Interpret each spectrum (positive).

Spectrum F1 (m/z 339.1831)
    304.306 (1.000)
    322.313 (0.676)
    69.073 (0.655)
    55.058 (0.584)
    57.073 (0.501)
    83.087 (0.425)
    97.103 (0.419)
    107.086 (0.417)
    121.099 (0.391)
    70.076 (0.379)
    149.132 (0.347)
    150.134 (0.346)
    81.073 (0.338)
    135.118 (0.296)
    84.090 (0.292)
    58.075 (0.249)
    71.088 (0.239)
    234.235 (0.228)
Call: Low-mass fragments fit 135.118 C10H15+, 107.086 C8H11+. Formula: undetermined. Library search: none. Retention 34.5 min.

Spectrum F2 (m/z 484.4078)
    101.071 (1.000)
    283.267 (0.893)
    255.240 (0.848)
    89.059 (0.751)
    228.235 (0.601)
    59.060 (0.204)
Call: Low-mass fragments fit 101.071 C4H9N2O+, 89.059 C4H9O2+, 59.060 C2H7N2+. Often a marker: 89.059 (polyethylene glycol unit); isomers are possible. Formula: undetermined. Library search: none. Retention 34.6 min.

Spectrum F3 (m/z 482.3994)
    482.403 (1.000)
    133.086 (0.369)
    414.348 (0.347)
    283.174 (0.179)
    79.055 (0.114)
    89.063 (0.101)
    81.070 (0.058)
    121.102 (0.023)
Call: Low-mass fragments fit 121.102 C9H13+, 81.070 C6H9+, 79.055 C6H7+. Formula: undetermined. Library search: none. Retention 34.8 min.

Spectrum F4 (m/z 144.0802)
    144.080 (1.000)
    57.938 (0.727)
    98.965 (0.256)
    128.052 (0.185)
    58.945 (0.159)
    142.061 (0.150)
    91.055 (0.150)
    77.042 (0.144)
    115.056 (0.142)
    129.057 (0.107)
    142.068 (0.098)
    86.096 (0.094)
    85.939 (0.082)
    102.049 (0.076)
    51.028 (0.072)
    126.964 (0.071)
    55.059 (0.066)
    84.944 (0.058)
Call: Best ion formula, uncertain: C10H10N+. May be an in-source fragment. Much of the strong signal is not assigned to this ion. Retention 34.8 min.

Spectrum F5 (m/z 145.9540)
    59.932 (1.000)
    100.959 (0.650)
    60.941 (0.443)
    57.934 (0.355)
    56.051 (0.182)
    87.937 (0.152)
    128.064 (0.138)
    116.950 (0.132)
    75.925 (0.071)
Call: Likely inorganic or metal-containing ion. Retention 34.8 min.

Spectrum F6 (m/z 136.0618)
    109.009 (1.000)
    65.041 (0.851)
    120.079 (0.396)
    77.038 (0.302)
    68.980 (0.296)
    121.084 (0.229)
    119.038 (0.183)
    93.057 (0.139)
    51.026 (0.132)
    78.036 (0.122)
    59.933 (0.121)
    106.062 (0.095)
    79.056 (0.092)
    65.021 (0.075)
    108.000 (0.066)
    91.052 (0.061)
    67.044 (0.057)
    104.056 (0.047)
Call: Composition C5H6N5+; not identified further. Much of the strong signal is not assigned to this ion. Retention 34.8 min.

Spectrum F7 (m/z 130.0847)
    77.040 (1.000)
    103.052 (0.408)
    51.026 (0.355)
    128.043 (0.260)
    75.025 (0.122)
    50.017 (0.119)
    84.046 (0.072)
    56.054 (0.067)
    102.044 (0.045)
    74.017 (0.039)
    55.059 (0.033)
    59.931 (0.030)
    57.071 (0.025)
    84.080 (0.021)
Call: Low-mass fragments fit 84.046 C4H6NO+. Formula: undetermined. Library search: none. Retention 34.9 min.

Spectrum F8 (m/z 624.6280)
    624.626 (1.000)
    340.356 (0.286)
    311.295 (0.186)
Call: Best ion formula, uncertain: C40H82NO3+. Class: Fatty Acyls. Retention 34.9 min.
Assigned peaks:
624.626 C40H82NO3+ precursor
340.356 C22H46NO+
311.295 C20H39O2+
Structure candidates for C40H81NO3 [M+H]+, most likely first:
2-[2-hydroxyethyl(octadecyl)amino]ethyl octadecanoate, CCCCCCCCCCCCCCCCCCN(CCO)CCOC(=O)CCCCCCCCCCCCCCCCC (0.26)
not listed (0.74)

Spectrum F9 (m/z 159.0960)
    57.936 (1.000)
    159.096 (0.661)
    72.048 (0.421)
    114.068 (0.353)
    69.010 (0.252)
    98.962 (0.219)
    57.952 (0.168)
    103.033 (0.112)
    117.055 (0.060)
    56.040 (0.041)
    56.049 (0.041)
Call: Mass differences fit C4H8 to 103.033. Formula: undetermined. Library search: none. Retention 34.9 min.

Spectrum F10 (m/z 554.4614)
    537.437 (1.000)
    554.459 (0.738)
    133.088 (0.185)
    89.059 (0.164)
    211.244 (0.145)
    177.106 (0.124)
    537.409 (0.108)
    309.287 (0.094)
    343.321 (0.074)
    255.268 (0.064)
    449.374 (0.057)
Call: Likely formula C29H60O8 ([M+NH4]+, ion C29H64NO8+). Retention 35.0 min.
Assigned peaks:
554.459 C29H64NO8+ precursor
537.437 C29H61O8+
255.268 C17H35O+
211.244 C15H31+
Structure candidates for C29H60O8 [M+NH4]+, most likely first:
CCCCCCCCCCCCCCCOCCOCCOCCOCCOCCOCCOCCO (0.51)
CC(C)CCCC(C)CCCC(C)CCOCCOCCOCCOCCOCCOCCOCCO (0.05)
not listed (0.44)

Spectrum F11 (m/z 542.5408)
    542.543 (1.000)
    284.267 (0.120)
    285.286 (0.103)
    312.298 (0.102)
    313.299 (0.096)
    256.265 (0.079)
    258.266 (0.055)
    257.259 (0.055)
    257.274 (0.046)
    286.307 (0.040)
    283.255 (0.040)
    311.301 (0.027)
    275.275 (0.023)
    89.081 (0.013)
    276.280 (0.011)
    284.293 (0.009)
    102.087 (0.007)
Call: Best ion formula, uncertain: C34H70NO3+. What was isolated is the M+2 isotope of that ion. Retention 35.1 min.

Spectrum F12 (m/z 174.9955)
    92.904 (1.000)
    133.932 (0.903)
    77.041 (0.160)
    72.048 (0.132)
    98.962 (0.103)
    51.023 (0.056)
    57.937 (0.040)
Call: Likely inorganic or metal-containing ion. Retention 35.1 min.

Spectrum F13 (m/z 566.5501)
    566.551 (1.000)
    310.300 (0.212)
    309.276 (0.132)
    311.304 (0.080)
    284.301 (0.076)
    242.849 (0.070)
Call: Best ion formula, uncertain: C36H72NO3+. Retention 35.2 min.

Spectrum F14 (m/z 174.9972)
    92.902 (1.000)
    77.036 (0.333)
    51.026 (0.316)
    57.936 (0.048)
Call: Likely inorganic or metal-containing ion. A better scan would help confirm this. Retention 35.2 min.

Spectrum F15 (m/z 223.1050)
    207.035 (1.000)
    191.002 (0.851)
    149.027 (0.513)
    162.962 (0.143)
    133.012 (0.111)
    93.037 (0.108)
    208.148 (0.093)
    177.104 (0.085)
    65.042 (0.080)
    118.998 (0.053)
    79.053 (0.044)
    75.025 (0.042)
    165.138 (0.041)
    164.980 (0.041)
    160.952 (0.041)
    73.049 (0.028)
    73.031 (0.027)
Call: Likely siloxane background ion. Retention 35.2 min.

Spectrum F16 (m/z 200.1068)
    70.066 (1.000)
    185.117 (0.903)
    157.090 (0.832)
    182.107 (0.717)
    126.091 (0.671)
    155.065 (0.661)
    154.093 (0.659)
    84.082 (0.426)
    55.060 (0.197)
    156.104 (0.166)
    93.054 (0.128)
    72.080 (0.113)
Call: Best ion formula, uncertain: C13H14NO+. Retention 35.2 min.

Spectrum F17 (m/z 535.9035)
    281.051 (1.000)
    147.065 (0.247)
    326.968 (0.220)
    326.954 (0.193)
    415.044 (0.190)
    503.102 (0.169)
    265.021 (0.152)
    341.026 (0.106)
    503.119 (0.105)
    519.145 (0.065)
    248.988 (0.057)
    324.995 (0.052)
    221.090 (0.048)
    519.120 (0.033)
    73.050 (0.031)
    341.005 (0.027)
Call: Likely siloxane background ion. Retention 35.3 min.

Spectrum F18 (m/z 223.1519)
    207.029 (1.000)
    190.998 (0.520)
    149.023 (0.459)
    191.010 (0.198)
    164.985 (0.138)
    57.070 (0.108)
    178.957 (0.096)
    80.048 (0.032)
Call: Likely siloxane background ion. Retention 35.3 min.

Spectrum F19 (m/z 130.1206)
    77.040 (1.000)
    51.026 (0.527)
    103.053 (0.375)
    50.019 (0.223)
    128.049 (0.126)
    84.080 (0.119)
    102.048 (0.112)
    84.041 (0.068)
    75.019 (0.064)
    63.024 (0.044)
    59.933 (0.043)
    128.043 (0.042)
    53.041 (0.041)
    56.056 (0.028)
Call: Mass differences fit C2H6O to 84.080. Low-mass fragments fit 84.080 C5H10N+. Formula: undetermined. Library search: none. Retention 35.4 min.

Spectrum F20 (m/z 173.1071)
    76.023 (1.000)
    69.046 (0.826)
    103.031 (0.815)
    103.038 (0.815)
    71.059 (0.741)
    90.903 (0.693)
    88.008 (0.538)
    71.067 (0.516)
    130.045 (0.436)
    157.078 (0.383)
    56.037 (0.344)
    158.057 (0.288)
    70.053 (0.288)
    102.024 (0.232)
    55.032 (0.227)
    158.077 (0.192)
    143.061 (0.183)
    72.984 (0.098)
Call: Low-mass fragments fit 69.046 C3H5N2+. Formula: undetermined. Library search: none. Retention 35.5 min.

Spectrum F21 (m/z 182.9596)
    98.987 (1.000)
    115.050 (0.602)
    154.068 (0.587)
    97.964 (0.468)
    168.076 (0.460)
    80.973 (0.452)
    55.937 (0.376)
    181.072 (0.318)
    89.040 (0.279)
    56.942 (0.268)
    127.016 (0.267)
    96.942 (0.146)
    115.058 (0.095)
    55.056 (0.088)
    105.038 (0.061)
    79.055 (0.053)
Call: Formula: undetermined. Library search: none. Retention 35.5 min.

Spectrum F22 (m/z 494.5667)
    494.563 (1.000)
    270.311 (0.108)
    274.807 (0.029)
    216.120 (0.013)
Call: [M]+ of C34H72N; a weak lead is Dihexadecyldimethylammonium, CCCCCCCCCCCCCCCC[N+](C)(C)CCCCCCCCCCCCCCCC or something close to it. Retention 35.7 min.

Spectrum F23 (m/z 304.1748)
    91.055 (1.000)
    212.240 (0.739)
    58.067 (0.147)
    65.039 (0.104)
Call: Best ion formula, uncertain: C14H26NO6+. Retention 35.8 min.
Assigned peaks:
91.055 C7H7+
65.039 C5H5+
Structure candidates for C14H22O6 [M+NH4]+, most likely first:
C=C(C)C(=O)OCCOCCOCCOC(=O)C(=C)C (0.39)
not listed (0.61)

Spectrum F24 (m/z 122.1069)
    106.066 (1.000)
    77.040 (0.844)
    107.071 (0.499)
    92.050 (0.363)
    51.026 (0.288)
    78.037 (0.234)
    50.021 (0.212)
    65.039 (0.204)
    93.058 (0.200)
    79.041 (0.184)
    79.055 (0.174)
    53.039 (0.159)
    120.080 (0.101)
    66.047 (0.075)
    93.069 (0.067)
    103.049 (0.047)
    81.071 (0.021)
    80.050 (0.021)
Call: Formula: undetermined. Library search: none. Retention 35.8 min.

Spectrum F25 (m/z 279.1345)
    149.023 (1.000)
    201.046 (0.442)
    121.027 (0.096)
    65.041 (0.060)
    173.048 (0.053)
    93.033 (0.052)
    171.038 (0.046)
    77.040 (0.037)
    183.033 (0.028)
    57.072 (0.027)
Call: Best ion formula, uncertain: C14H19N2O4+. Retention 35.9 min.
Assigned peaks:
149.023 C8H5O3+
93.033 C6H5O+

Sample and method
Source given for the study: vinegar
Acquired on: Agilent 5977B,  TripleTOF5600
Sample: material: commercial vinegar
Title: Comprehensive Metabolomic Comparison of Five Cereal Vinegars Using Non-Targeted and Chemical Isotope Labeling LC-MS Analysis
Tags: GC-MS, LC-MS
